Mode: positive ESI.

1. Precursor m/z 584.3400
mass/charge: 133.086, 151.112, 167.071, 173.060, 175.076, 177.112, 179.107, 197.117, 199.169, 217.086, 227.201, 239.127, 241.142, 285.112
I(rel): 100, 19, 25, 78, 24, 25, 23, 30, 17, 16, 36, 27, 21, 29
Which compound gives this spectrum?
Unassigned. Elutes at 16.4 min.

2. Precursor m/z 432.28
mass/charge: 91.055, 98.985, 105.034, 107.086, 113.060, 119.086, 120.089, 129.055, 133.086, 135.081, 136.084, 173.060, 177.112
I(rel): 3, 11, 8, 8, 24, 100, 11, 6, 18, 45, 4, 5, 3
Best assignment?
Fragments with one fitting formula: 119.086 C9H11+, 113.060 C6H9O2+, 107.086 C8H11+. Elutes at 16.4 min.

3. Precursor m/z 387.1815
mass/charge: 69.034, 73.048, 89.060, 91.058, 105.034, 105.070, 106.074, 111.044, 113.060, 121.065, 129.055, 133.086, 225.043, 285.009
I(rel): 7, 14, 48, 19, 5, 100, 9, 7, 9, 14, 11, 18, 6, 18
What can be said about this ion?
Fragments with one fitting formula: 121.065 C8H9O+, 113.060 C6H9O2+, 111.044 C6H7O2+, 105.070 C8H9+, 89.060 C4H9O2+, 69.034 C4H5O+. Possible markers: 89.060 (polyethylene glycol unit). Elutes at 16.5 min.

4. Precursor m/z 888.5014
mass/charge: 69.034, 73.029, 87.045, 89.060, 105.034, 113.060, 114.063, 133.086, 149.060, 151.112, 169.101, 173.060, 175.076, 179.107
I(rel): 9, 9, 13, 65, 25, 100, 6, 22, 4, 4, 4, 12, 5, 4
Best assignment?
Fragments with one fitting formula: 113.060 C6H9O2+, 89.060 C4H9O2+, 87.045 C4H7O2+, 73.029 C3H5O2+, 69.034 C4H5O+. Possible markers: 89.060 (polyethylene glycol unit). Elutes at 16.7 min.

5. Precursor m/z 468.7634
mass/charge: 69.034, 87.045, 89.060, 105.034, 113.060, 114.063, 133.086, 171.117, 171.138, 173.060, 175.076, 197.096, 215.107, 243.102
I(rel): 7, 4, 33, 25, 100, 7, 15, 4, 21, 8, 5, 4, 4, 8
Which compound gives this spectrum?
Fragments with one fitting formula: 113.060 C6H9O2+, 89.060 C4H9O2+, 69.034 C4H5O+. Possible markers: 89.060 (polyethylene glycol unit). Elutes at 16.4 min.

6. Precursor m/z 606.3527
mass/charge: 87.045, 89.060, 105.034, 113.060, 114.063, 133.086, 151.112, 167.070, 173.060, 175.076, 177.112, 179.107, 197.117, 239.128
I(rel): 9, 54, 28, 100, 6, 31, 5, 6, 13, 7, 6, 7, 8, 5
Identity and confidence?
Fragments with one fitting formula: 113.060 C6H9O2+, 89.060 C4H9O2+, 87.045 C4H7O2+. Possible markers: 89.060 (polyethylene glycol unit). Elutes at 16.6 min.

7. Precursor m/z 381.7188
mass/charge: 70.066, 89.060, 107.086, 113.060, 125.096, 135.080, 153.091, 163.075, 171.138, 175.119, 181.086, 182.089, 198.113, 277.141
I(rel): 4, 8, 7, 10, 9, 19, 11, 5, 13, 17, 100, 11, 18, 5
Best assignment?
Fragments with one fitting formula: 125.096 C8H13O+, 113.060 C6H9O2+, 107.086 C8H11+, 89.060 C4H9O2+. Elutes at 16.5 min.

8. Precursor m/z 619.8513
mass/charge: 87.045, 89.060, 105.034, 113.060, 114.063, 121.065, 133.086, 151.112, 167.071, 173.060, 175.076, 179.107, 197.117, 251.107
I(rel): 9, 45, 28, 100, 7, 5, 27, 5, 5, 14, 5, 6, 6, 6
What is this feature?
Fragments with one fitting formula: 121.065 C8H9O+, 113.060 C6H9O2+, 89.060 C4H9O2+, 87.045 C4H7O2+. Possible markers: 89.060 (polyethylene glycol unit). Elutes at 16.6 min.

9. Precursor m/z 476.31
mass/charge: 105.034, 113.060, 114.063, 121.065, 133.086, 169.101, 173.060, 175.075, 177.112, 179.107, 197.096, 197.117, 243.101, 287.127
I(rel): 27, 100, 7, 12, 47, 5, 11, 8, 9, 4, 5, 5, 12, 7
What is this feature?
Fragments with one fitting formula: 121.065 C8H9O+, 113.060 C6H9O2+. Elutes at 16.6 min.

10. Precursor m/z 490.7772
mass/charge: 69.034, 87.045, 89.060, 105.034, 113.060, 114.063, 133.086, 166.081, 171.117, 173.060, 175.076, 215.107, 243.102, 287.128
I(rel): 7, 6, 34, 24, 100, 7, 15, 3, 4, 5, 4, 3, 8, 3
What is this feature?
Fragments with one fitting formula: 113.060 C6H9O2+, 89.060 C4H9O2+, 87.045 C4H7O2+, 69.034 C4H5O+. Possible markers: 89.060 (polyethylene glycol unit). Elutes at 16.6 min.

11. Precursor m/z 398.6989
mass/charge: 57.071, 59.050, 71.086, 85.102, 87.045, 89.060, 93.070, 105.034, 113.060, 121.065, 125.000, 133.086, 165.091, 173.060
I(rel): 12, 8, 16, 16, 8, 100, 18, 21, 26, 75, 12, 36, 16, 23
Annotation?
Fragments with one fitting formula: 121.065 C8H9O+, 113.060 C6H9O2+, 93.070 C7H9+, 89.060 C4H9O2+, 87.045 C4H7O2+, 85.102 C6H13+, 71.086 C5H11+, 59.050 C3H7O+, 57.071 C4H9+. Possible markers: 89.060 (polyethylene glycol unit). Elutes at 16.6 min.

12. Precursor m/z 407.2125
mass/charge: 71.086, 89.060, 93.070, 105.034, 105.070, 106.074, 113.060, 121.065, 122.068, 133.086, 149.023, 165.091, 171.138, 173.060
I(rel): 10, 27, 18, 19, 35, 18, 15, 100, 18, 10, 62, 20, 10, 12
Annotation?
Fragments with one fitting formula: 121.065 C8H9O+, 113.060 C6H9O2+, 105.070 C8H9+, 93.070 C7H9+, 89.060 C4H9O2+, 71.086 C5H11+. Possible markers: 89.060 (polyethylene glycol unit). Elutes at 16.7 min.

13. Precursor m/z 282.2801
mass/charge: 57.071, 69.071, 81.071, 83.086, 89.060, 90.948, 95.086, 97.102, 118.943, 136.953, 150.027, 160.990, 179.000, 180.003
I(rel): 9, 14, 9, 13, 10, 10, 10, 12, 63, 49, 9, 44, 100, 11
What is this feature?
Fragments with one fitting formula: 97.102 C7H13+, 95.086 C7H11+, 83.086 C6H11+, 81.071 C6H9+, 69.071 C5H9+, 57.071 C4H9+. Elutes at 16.5 min.

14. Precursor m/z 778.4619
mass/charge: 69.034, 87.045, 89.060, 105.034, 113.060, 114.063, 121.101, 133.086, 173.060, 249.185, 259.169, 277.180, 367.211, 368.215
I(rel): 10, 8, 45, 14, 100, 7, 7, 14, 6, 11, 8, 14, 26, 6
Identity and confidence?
Fragments with one fitting formula: 121.101 C9H13+, 113.060 C6H9O2+, 89.060 C4H9O2+, 87.045 C4H7O2+, 69.034 C4H5O+. Possible markers: 89.060 (polyethylene glycol unit). Elutes at 16.4 min.

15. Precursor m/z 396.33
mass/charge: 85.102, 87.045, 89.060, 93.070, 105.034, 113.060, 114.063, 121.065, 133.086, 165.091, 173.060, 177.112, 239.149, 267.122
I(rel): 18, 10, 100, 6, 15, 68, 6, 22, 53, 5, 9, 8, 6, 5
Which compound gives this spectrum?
Fragments with one fitting formula: 121.065 C8H9O+, 113.060 C6H9O2+, 93.070 C7H9+, 89.060 C4H9O2+, 87.045 C4H7O2+, 85.102 C6H13+. Possible markers: 89.060 (polyethylene glycol unit). Elutes at 16.5 min.

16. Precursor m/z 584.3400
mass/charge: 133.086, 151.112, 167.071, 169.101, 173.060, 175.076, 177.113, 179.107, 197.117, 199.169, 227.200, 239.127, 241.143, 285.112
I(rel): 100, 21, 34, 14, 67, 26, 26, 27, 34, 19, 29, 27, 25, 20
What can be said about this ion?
Not annotated. Elutes at 16.6 min.

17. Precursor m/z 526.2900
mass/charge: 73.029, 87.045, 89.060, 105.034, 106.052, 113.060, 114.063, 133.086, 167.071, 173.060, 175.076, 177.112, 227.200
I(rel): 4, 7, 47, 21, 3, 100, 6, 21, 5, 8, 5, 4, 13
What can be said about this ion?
Fragments with one fitting formula: 113.060 C6H9O2+, 89.060 C4H9O2+, 87.045 C4H7O2+. Possible markers: 89.060 (polyethylene glycol unit). Elutes at 16.5 min.

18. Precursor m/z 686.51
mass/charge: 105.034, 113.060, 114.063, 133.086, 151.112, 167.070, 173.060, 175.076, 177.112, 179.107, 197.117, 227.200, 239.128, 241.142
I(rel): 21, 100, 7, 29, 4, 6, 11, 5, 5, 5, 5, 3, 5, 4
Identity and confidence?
Fragments with one fitting formula: 113.060 C6H9O2+. Elutes at 16.5 min.

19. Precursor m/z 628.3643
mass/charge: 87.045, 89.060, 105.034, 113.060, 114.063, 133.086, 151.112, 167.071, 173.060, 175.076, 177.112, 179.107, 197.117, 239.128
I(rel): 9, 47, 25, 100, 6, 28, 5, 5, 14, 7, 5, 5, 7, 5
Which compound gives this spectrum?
Fragments with one fitting formula: 113.060 C6H9O2+, 89.060 C4H9O2+, 87.045 C4H7O2+. Possible markers: 89.060 (polyethylene glycol unit). Elutes at 16.6 min.

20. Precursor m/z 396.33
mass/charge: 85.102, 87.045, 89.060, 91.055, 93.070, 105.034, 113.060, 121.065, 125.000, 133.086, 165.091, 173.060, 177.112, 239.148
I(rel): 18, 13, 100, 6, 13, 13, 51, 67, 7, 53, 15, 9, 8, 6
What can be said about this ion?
Fragments with one fitting formula: 121.065 C8H9O+, 113.060 C6H9O2+, 93.070 C7H9+, 91.055 C7H7+, 89.060 C4H9O2+, 87.045 C4H7O2+, 85.102 C6H13+. Possible markers: 89.060 (polyethylene glycol unit). Elutes at 16.7 min.

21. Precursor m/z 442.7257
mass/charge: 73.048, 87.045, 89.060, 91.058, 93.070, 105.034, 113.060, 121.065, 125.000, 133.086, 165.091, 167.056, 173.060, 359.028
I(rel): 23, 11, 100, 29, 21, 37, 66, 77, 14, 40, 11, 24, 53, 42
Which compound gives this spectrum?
Fragments with one fitting formula: 121.065 C8H9O+, 113.060 C6H9O2+, 93.070 C7H9+, 89.060 C4H9O2+, 87.045 C4H7O2+. Possible markers: 89.060 (polyethylene glycol unit). Elutes at 16.5 min.

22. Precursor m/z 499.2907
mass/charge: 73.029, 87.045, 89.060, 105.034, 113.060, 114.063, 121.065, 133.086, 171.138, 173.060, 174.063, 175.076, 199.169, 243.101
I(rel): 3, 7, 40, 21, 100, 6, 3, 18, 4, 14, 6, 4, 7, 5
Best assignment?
Fragments with one fitting formula: 113.060 C6H9O2+, 89.060 C4H9O2+, 87.045 C4H7O2+. Possible markers: 89.060 (polyethylene glycol unit). Elutes at 16.5 min.

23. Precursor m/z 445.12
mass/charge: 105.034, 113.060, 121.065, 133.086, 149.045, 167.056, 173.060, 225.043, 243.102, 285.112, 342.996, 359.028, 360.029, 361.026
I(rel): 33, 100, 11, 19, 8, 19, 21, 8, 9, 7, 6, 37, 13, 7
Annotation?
Reads as siloxane background ion. This scan alone may not settle the call. Elutes at 16.5 min.

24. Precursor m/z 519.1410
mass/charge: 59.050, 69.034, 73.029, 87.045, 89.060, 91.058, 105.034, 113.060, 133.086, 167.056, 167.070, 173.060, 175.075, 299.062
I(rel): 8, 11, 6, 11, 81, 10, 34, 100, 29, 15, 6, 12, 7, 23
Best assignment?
Reads as metal adduct ion. Elutes at 16.6 min.

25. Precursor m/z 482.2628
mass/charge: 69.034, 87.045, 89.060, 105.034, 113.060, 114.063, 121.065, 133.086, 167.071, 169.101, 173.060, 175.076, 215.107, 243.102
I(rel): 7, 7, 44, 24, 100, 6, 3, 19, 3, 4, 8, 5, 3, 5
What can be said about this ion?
Fragments with one fitting formula: 113.060 C6H9O2+, 89.060 C4H9O2+, 87.045 C4H7O2+, 69.034 C4H5O+. Possible markers: 89.060 (polyethylene glycol unit). Elutes at 16.5 min.

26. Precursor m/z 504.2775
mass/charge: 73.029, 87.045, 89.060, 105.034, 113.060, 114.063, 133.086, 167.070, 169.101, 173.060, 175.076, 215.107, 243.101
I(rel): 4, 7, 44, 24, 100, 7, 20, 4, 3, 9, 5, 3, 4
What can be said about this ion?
Fragments with one fitting formula: 113.060 C6H9O2+, 89.060 C4H9O2+, 87.045 C4H7O2+. Possible markers: 89.060 (polyethylene glycol unit). Elutes at 16.4 min.

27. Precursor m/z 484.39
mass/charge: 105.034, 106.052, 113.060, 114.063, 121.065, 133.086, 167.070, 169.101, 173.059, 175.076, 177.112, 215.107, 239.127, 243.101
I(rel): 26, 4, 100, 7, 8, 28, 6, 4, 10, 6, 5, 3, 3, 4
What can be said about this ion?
Fragments with one fitting formula: 121.065 C8H9O+, 113.060 C6H9O2+. Elutes at 16.7 min.

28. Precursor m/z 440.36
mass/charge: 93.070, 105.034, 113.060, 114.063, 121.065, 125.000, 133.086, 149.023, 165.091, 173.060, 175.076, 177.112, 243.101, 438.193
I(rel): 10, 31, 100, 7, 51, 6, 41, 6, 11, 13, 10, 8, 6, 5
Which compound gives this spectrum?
Fragments with one fitting formula: 121.065 C8H9O+, 113.060 C6H9O2+, 93.070 C7H9+. Elutes at 16.6 min.

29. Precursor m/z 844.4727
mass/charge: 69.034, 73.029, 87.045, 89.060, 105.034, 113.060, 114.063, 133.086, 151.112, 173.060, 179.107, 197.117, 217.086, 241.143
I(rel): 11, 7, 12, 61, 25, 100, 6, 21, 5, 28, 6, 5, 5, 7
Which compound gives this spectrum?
Fragments with one fitting formula: 113.060 C6H9O2+, 89.060 C4H9O2+, 87.045 C4H7O2+, 73.029 C3H5O2+, 69.034 C4H5O+. Possible markers: 89.060 (polyethylene glycol unit). Elutes at 16.7 min.

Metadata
Organism: Theonella swinhoei
MS platform: Q Exactive
Preparation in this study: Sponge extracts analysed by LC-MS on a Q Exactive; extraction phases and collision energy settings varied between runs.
Study: Theonella swinhoei (white chemotype)
Accession: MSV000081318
